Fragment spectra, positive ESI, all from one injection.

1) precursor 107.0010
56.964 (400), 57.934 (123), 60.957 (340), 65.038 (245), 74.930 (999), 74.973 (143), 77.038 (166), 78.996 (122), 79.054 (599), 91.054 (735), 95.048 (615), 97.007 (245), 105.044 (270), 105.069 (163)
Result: No annotation. tR 17.7 min.

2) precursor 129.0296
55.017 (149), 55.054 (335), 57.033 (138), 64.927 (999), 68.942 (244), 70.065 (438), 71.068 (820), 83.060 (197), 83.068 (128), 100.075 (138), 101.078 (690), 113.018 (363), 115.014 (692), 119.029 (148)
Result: Probably not a sample metabolite as such: magnesium adduct ion, MgC6H5N2+. A better scan would help confirm this. (p = 0.89). tR 17.7 min.

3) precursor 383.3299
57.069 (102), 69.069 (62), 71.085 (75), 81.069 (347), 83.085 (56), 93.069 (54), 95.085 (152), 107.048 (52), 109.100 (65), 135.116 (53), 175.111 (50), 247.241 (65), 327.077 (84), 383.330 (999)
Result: Tentatively 3,5-cholestadien-7-one, CC(C)CCCC(C)C1CCC2C3C(=O)C=C4C=CCCC4(C)C3CCC12C or a related isomer (C27H42O, [M+H]+). Likely class: Steroids and steroid derivatives. (p = 0.51). tR 17.7 min.
Structure candidates for C27H42O [M+H]+, most likely first: 3,5-cholestadien-7-one, CC(C)CCCC(C)C1CCC2C3C(=O)C=C4C=CCCC4(C)C3CCC12C (41%) | CC(C)CCCC(C)C1CCC2C3=CC=C4CC(=O)CCC4(C)C3CCC21C (20%) | CC(C)CCCC(C)C1CCC2C3=CC(=O)C4CC=CCC4(C)C3CCC21C (6%) | not listed (33%)
Fragment ions: 383.330 = precursor | 247.241 = C18H31+ | 175.111 = C12H15O+ | 135.116 = C10H15+ | 109.100 = C8H13+ | 107.048 = C7H7O+ | 95.085 = C7H11+ | 93.069 = C7H9+ | 83.085 = C6H11+ | 81.069 = C6H9+ | 71.085 = C5H11+ | 69.069 = C5H9+ | 57.069 = C4H9+

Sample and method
Source: Homo sapiens
MS platform: Orbitrap Fusion Lumos
Sample: method: C18 HSS T3, positive mode; extract: cold ethanol protein precipitation; material: plasma (NIST SRM 1950)
Project: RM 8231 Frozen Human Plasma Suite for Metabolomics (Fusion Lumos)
